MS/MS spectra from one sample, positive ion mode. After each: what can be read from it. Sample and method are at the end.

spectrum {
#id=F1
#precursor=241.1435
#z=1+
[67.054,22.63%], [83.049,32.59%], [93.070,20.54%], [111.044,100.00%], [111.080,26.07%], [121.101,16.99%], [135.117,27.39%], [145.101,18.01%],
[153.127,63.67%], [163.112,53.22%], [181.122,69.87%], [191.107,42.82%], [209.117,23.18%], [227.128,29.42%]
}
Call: Ion C13H21O4+, likely [M+H]+ of C13H20O4; structure open. Confidence 0.72. Retention 525 s.
Ranked candidates for C13H20O4 [M+H]+: 0.09 methyl 7-(3-hydroxy-5-oxocyclopenten-1-yl)heptanoate, COC(=O)CCCCCCC1=CC(O)CC1=O; 0.09 methyl 7-(2,5-dioxocyclopentyl)heptanoate, COC(=O)CCCCCCC1C(=O)CCC1=O; 0.04 methyl 7-(2-methyl-5-oxo-2H-furan-4-yl)heptanoate, COC(=O)CCCCCCC1=CC(C)OC1=O; 0.04 methyl 7-(4-hydroxy-5-oxocyclopenten-1-yl)heptanoate, COC(=O)CCCCCCC1=CCC(O)C1=O; 0.74 none of these
Peak formulas, by exact mass: m/z 67.054 C5H7+; m/z 83.049 C5H7O+; m/z 93.070 C7H9+; m/z 111.044 C6H7O2+; m/z 111.080 C7H11O+; m/z 121.101 C9H13+; m/z 135.117 C10H15+; m/z 145.101 C11H13+; m/z 153.127 C10H17O+; m/z 163.112 C11H15O+; m/z 181.122 C11H17O2+; m/z 191.107 C12H15O2+; m/z 209.117 C12H17O3+; m/z 227.128 C12H19O4+

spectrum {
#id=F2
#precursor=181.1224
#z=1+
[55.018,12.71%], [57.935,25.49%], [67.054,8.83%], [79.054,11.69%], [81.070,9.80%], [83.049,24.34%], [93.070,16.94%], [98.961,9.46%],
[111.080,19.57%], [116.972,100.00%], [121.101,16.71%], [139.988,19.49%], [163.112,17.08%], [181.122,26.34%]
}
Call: Composition C11H17O2+; not identified further. Retention 526 s.

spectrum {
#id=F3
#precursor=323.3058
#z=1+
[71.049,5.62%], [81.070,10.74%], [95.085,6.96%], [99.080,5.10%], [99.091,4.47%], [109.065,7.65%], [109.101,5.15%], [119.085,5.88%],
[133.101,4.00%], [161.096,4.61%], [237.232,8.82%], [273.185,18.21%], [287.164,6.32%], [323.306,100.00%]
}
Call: Fragments with one fitting formula: 119.085 C9H11+, 109.101 C8H13+, 109.065 C7H9O+, 99.091 C5H11N2+, 99.080 C6H11O+, 95.085 C7H11+, 81.070 C6H9+, 71.049 C4H7O+. Retention 526 s.

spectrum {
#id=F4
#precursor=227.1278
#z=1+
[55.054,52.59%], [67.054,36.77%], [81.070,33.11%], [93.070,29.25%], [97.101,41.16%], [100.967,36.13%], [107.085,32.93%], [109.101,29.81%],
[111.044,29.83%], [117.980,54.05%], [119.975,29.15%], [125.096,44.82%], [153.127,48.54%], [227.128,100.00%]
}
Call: Ion C12H19O4+, likely [M+H]+ of C12H18O4; structure open. Confidence 0.84. Retention 527 s.
Peak formulas, by exact mass: m/z 55.054 C4H7+; m/z 67.054 C5H7+; m/z 81.070 C6H9+; m/z 93.070 C7H9+; m/z 97.101 C7H13+; m/z 107.085 C8H11+; m/z 109.101 C8H13+; m/z 111.044 C6H7O2+; m/z 125.096 C8H13O+; m/z 153.127 C10H17O+; m/z 227.128 C12H19O4+ precursor

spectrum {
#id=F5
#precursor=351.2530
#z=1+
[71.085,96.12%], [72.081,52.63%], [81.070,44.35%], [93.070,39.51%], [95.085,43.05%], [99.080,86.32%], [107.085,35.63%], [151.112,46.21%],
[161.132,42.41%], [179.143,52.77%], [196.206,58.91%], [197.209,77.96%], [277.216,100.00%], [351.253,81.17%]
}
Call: Fragments with one fitting formula: 161.132 C12H17+, 151.112 C10H15O+, 107.085 C8H11+, 99.080 C6H11O+, 95.085 C7H11+, 93.070 C7H9+, 81.070 C6H9+, 72.081 C4H10N+, 71.085 C5H11+. Retention 527 s.

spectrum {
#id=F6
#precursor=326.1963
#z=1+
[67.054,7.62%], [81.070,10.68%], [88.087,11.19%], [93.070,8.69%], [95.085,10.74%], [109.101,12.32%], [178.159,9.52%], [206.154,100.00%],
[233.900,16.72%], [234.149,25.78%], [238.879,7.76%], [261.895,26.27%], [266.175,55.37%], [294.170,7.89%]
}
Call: Ion C17H28NO5+, likely [M+H]+ of C17H27NO5; structure open. Confidence 0.83. Retention 528 s.
Peak formulas, by exact mass: m/z 67.054 C5H7+; m/z 81.070 C6H9+; m/z 93.070 C7H9+; m/z 95.085 C7H11+; m/z 109.101 C8H13+; m/z 178.159 C12H20N+; m/z 206.154 C13H20NO+; m/z 234.149 C14H20NO2+; m/z 266.175 C15H24NO3+; m/z 294.170 C16H24NO4+

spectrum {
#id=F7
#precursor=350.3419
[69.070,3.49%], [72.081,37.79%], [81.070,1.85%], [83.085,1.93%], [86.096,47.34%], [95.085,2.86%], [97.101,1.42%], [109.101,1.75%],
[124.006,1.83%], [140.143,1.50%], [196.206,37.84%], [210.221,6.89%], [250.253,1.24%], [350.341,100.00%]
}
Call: Best ion formula, uncertain: C23H44NO+. Confidence 0.80. Retention 529 s.
Peak formulas, by exact mass: m/z 69.070 C5H9+; m/z 72.081 C4H10N+; m/z 83.085 C6H11+; m/z 86.096 C5H12N+; m/z 95.085 C7H11+; m/z 196.206 C13H26N+; m/z 210.221 C14H28N+; m/z 350.341 C23H44NO+ precursor

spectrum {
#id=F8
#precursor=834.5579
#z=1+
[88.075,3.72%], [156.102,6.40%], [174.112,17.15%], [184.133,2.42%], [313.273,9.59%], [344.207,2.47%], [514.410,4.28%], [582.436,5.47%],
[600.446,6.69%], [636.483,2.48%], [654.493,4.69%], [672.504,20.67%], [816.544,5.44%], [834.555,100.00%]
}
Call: Losses from the precursor: H2O to 816.544, C6H10O5 to 672.504, C6H12O6 to 654.493. Fragments with one fitting formula: 174.112 C8H16NO3+, 156.102 C8H14NO2+, 88.075 C4H10NO+. Retention 529 s.

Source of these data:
Instrument: Orbitrap Fusion Lumos
Study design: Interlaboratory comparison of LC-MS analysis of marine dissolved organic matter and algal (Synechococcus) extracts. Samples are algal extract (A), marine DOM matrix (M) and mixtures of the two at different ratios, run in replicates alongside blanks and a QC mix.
Material: algal extract
Method: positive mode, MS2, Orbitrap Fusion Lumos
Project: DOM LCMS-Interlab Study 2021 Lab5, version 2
